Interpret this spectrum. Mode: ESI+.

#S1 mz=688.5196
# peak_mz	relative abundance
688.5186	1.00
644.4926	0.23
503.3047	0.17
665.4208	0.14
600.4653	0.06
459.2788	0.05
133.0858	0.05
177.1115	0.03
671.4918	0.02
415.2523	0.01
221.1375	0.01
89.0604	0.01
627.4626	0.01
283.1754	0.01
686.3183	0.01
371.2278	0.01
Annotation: Ion C34H74NO12+, likely [M+NH4]+ of C34H70O12; structure open. Eluted at 93 s.

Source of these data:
Sample origin: Homo sapiens
This injection: material: plasma
Study: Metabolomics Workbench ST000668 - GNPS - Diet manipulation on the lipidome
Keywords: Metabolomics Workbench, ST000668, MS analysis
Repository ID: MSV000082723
